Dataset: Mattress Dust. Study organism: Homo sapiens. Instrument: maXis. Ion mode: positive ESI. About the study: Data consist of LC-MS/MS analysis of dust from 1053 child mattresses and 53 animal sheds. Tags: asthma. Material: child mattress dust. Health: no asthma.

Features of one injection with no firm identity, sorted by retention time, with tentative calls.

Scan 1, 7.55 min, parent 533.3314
[121.065, 78] [C8H9O+],[133.086, 95],[147.081, 39] [C10H11O+],[177.113, 48],[233.191, 100] [C16H25O+],[277.216, 48] [C18H29O2+],[363.177, 41],[407.205, 83],[451.230, 81],[495.257, 49]
Which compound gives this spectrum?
Best ion formula, uncertain: C27H49O10+. The call may need more than this one scan. (p = 0.55)

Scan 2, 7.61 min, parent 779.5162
[121.065, 17] [C8H9O+],[133.087, 71],[147.081, 22] [C10H11O+],[165.091, 21] [C10H13O2+],[175.097, 13] [C8H15O4+],[177.113, 45],[233.191, 72] [C16H25O+],[234.193, 14],[277.217, 100] [C18H29O2+],[278.220, 20]
Annotation?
Best ion formula, uncertain: C40H75O14+. (p = 0.74)

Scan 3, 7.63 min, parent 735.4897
[121.064, 20] [C8H9O+],[133.087, 58],[147.081, 23] [C10H11O+],[165.091, 26] [C10H13O2+],[177.113, 42],[233.190, 75] [C16H25O+],[259.206, 12] [C18H27O+],[277.217, 100] [C18H29O2+],[278.219, 21],[321.241, 13] [C20H33O3+]
Annotation?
[M+H]+ of C38H70O13; a weak lead is CCCCCCCCc1ccc(OCCOCCOCCOCCOCCOCCOCCOCCOCCOCCOCCOCCO)cc1 or something close to it. (p = 0.51).
Possible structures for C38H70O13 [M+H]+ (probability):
  CC(C)(C)CC(C)(C)c1ccc(OCCOCCOCCOCCOCCOCCOCCOCCOCCOCCOCCOCCO)cc1 (30%)
  CCCCCCCCc1ccc(OCCOCCOCCOCCOCCOCCOCCOCCOCCOCCOCCOCCO)cc1 (16%)
  none of these (54%)

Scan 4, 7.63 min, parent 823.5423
[121.065, 17] [C8H9O+],[133.086, 78],[147.081, 19] [C10H11O+],[165.091, 18] [C10H13O2+],[177.113, 41],[233.190, 72] [C16H25O+],[259.205, 14] [C18H27O+],[277.216, 100] [C18H29O2+],[278.219, 16],[321.242, 12] [C20H33O3+]
Annotation?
[M+H]+ of C42H78O15; a weak lead is Triton X-100.14, CC(C)(C)CC(C)(C)c1ccc(OCCOCCOCCOCCOCCOCCOCCOCCOCCOCCOCCOCCOCCOCCO)cc1 or something close to it. (p = 0.50).
Possible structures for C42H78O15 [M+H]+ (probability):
  Triton X-100.14, CC(C)(C)CC(C)(C)c1ccc(OCCOCCOCCOCCOCCOCCOCCOCCOCCOCCOCCOCCOCCOCCO)cc1 (18%)
  CCCCCCCCc1ccc(OCCOCCOCCOCCOCCOCCOCCOCCOCCOCCOCCOCCOCCOCCO)cc1 (8%)
  none of these (74%)

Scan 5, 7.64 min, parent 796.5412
[133.086, 62],[147.080, 15] [C10H11O+],[165.090, 28] [C10H13O2+],[177.112, 43],[233.191, 64] [C16H25O+],[277.216, 100] [C18H29O2+],[278.220, 17],[779.511, 22] [C40H75O14+ (NH3 lost)],[780.517, 15] [C39H74NO14+ (CH4 lost)],[796.540, 73] [precursor]
Which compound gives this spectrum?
Likely formula C40H74O14 ([M+NH4]+, ion C40H78NO14+). (p = 0.89).
Possible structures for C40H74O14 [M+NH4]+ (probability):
  Triton X-100.13, CC(C)(C)CC(C)(C)c1ccc(OCCOCCOCCOCCOCCOCCOCCOCCOCCOCCOCCOCCOCCO)cc1 (46%)
  CCCCCCCCc1ccc(OCCOCCOCCOCCOCCOCCOCCOCCOCCOCCOCCOCCOCCO)cc1 (13%)
  none of these (41%)

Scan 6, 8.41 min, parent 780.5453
[133.086, 100],[147.080, 22] [C10H11O+],[165.091, 21] [C10H13O2+],[177.112, 55],[191.141, 29] [C13H19O+],[235.169, 51] [C15H23O2+],[305.248, 63] [C20H33O2+ (piece *CCOCCOc1ccc(C(C)(C)CC)cc1C(C)(C)CC)],[693.441, 26] [C35H65O13+ (C5H13N lost)],[763.521, 22] [C40H75O13+ (NH3 lost)],[780.546, 51] [precursor]
Which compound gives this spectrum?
Likely CCC(C)(C)c1ccc(OCCOCCOCCOCCOCCOCCOCCOCCOCCOCCOCCOCCO)c(C(C)(C)CC)c1 (C40H74O13, [M+NH4]+). (p = 0.71).
Possible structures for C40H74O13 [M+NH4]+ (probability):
  CCC(C)(C)c1ccc(OCCOCCOCCOCCOCCOCCOCCOCCOCCOCCOCCOCCO)c(C(C)(C)CC)c1 (71%)
  none of these (29%)

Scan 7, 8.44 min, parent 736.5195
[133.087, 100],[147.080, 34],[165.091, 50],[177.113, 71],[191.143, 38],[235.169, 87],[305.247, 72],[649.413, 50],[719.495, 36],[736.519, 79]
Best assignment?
Losses from the precursor: NH3 to 719.495. Ranked ion formulas (unconfirmed): C38H74NO12+ (97% of fragment height); C45H70NO7+ (97% of fragment height); C44H70N3O6+ (100% of fragment height). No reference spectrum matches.

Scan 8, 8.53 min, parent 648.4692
[121.065, 38] [C8H9O+],[133.087, 100],[147.081, 32] [C10H11O+],[165.091, 38] [C10H13O2+],[177.113, 67],[191.144, 49] [C13H19O+],[235.169, 95] [C15H23O2+],[305.247, 48] [C20H33O2+],[561.364, 60] [C29H53O10+ (C5H13N lost)],[648.470, 32] [precursor]
Best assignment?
Tentatively CCC(C)(C)c1ccc(OCCOCCOCCOCCOCCOCCOCCOCCOCCO)c(C(C)(C)CC)c1 (C34H62O10, [M+NH4]+). Class: Benzene and substituted derivatives. (p = 0.69).
Possible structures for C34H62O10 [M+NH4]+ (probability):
  CCC(C)(C)c1ccc(OCCOCCOCCOCCOCCOCCOCCOCCOCCO)c(C(C)(C)CC)c1 (69%)
  none of these (31%)

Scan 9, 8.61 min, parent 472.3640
[121.066, 65] [C8H9O+],[133.087, 37],[165.092, 59] [C10H13O2+],[177.113, 17],[191.143, 27] [C13H19O+],[209.118, 24] [C12H17O3+],[235.170, 31] [C15H23O2+],[315.181, 100] [C16H27O6+],[316.184, 19],[385.257, 39] [C21H37O6+ (C5H13N lost)]
What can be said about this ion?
Best ion formula, uncertain: C26H50NO6+. (p = 0.51)

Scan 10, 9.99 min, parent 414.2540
[183.092, 8] [C12H11N2+],[208.088, 10] [C13H10N3+],[209.093, 10],[210.102, 44] [C13H12N3+],[221.108, 19] [C15H13N2+],[223.111, 21] [C16H15O+],[238.134, 100] [C15H16N3+],[239.137, 16],[396.420, 11],[414.253, 14] [precursor]
Best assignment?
[M+H]+ of C27H31N3O; a weak lead is CCN(CCOc1ccc(C2CCCCC2)cc1)c1ccc(C=C(C#N)C#N)c(C)c1 or something close to it. (p = 0.51).
Possible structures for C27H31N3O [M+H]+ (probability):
  CCN(CCOc1ccc(C2CCCCC2)cc1)c1ccc(C=C(C#N)C#N)c(C)c1 (39%)
  CCN(CCOc1ccccc1C1CCCCC1)c1ccc(C=C(C#N)C#N)c(C)c1 (16%)
  none of these (45%)

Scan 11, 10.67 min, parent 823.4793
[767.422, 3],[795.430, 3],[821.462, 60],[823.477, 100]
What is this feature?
Best ion formula, uncertain: C42H72NaO14+.

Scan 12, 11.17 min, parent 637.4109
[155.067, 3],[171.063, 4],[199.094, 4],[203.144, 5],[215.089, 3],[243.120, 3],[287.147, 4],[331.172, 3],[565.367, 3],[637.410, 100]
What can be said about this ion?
No confident formula. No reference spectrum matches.

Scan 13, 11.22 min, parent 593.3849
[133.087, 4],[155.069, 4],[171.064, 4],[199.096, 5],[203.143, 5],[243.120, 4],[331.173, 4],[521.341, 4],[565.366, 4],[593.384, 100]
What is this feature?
No confident formula. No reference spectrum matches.

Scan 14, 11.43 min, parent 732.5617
[121.066, 45] [C8H9O+],[133.086, 71],[135.081, 56] [C9H11O+],[147.080, 42] [C10H11O+],[149.096, 100] [C10H13O+],[177.113, 46],[389.340, 93] [C26H45O2+],[390.345, 37],[715.533, 36] [C40H75O10+ (NH3 lost)],[732.564, 23] [precursor]
Best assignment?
Best ion formula, uncertain: C40H78NO10+. (p = 0.61).
Possible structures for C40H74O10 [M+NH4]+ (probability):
  CCCCCCCCOCCOCCOCCOCCOCCOCCOCCOCCOCCOc1ccc(CCCCCCCC)cc1 (20%)
  none of these (80%)

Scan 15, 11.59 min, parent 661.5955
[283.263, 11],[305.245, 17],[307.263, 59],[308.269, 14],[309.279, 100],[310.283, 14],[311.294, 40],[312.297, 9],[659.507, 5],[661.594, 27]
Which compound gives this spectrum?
Ranked ion formulas (unconfirmed): C46H77O2+ (89% of fragment height). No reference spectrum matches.

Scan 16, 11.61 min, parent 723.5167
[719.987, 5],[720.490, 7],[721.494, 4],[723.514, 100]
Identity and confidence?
Best ion formula, uncertain: C38H76O10P+.

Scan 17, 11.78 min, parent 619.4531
[269.249, 1] [C17H33O2+],[395.205, 1] [C19H32NaO7+],[617.486, 1],[619.453, 100] [precursor]
Which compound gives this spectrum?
Best ion formula, uncertain: C35H64NaO7+. (p = 0.54).
Possible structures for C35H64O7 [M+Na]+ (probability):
  Annonacin, CCCCCCCCCCCCC(O)C1CCC(C(O)CCCCC(O)CCCCCC(O)CC2=CC(C)OC2=O)O1 (11%)
  none of these (89%)

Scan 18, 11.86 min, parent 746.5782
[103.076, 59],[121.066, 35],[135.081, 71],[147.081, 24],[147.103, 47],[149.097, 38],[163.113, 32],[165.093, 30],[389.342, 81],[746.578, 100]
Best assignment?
Ranked ion formulas (unconfirmed): C41H80NO10+ (94% of fragment height). Assuming C41H80NO10+: fragment formulas: 389.342 C26H45O2+, 165.093 C10H13O2+, 163.113 C11H15O+, 149.097 C10H13O+, 147.103 C7H15O3+, 147.081 C10H11O+, 135.081 C9H11O+, 121.066 C8H9O+, 103.076 C5H11O2+. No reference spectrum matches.

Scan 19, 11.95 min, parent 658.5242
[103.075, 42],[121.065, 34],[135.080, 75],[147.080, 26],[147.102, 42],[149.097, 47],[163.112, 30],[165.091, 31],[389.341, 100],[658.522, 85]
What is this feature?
No confident formula. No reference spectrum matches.

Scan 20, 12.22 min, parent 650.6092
[283.264, 13] [C18H35O2+],[295.264, 39] [C19H35O2+],[297.280, 100] [C19H37O2+],[298.283, 21],[309.280, 100] [C20H37O2+],[310.284, 25],[311.295, 32] [C20H39O2+],[650.607, 72] [precursor]
Annotation?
Best ion formula, uncertain: C41H80NO4+. This ion alone may not settle the call. (p = 0.51)
